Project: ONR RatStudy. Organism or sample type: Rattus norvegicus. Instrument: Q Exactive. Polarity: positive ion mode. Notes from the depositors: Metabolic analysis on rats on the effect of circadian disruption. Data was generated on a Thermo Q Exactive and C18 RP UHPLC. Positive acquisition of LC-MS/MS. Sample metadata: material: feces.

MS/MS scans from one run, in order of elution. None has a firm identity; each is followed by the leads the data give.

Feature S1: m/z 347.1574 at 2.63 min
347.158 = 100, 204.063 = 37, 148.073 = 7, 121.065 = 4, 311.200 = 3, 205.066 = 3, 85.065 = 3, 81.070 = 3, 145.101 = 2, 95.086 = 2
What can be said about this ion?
Fragments with one fitting formula: 145.101 C11H13+, 95.086 C7H11+, 81.070 C6H9+.

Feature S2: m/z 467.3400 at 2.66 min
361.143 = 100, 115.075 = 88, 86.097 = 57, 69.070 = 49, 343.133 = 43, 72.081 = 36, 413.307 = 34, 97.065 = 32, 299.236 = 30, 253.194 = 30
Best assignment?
Precursor loses 3 H2O to 413.307. Fragments with one fitting formula: 86.097 C5H12N+, 72.081 C4H10N+, 69.070 C5H9+.

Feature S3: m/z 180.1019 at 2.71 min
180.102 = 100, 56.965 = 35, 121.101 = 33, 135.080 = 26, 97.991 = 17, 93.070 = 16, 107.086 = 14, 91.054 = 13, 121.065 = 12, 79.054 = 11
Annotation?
C10H14NO2+; most likely C10H13NO2 as [M+H]+. No structure assigned.
Fragment ions: 180.102 precursor; 135.080 C9H11O+; 121.101 C9H13+; 121.065 C8H9O+; 107.086 C8H11+; 93.070 C7H9+; 91.054 C7H7+; 79.054 C6H7+

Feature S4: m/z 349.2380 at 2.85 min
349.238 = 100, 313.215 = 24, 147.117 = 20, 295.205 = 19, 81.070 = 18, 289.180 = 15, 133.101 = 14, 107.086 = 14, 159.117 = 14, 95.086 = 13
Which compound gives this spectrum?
[M+H]+ of C21H32O4; a weak lead is Alfadolone, CC12CC(=O)C3C(CCC4CC(O)CCC43C)C1CCC2C(=O)CO or something close to it.
Chance of each structure for C21H32O4 [M+H]+: Alfadolone, CC12CC(=O)C3C(CCC4CC(O)CCC43C)C1CCC2C(=O)CO 45%; CC(=O)C1(O)CCC2C3CCC4CC(O)CCC4(C)C3C(=O)CC21C 20%; CC(=O)C1CCC2C3CCC4CC(O)C(O)CC4(C)C3C(=O)CC12C 7%; not listed 28%
Fragment ions: 349.238 precursor; 313.215 C21H29O2+; 295.205 C21H27O+; 289.180 C18H25O3+; 159.117 C12H15+; 147.117 C11H15+; 133.101 C10H13+; 107.086 C8H11+; 95.086 C7H11+; 81.070 C6H9+

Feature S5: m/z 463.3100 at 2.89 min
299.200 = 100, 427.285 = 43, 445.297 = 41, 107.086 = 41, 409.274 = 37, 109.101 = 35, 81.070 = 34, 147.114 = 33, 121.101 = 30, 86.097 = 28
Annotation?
Fragments with one fitting formula: 121.101 C9H13+, 109.101 C8H13+, 107.086 C8H11+, 86.097 C5H12N+, 81.070 C6H9+.

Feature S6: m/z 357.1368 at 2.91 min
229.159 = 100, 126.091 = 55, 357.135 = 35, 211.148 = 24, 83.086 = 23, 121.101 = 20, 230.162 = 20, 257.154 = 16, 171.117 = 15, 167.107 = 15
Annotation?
Best ion formula, uncertain: C17H25O6S+. This scan alone may not settle the call.
Fragment ions: 357.135 precursor; 257.154 C17H21O2+; 229.159 C16H21O+; 211.148 C16H19+; 171.117 C13H15+; 167.107 C10H15O2+; 121.101 C9H13+; 83.086 C6H11+

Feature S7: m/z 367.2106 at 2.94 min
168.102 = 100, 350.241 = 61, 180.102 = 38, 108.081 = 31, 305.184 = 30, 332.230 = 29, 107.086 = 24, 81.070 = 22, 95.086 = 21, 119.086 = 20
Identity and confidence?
Best ion formula, uncertain: C20H31O6+. Some main peaks are unassigned, so the spectrum may be mixed.

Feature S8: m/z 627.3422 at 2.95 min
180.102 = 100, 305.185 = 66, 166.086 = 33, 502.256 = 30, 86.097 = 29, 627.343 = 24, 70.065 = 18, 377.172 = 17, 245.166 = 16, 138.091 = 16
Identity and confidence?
C33H47N4O8+; most likely C33H46N4O8 as [M+H]+. No structure assigned. This scan alone may not settle the call.
Fragment ions: 627.343 precursor; 305.185 C17H25N2O3+; 245.166 C15H21N2O+; 180.102 C10H14NO2+; 166.086 C9H12NO2+; 138.091 C8H12NO+; 86.097 C5H12N+; 70.065 C4H8N+
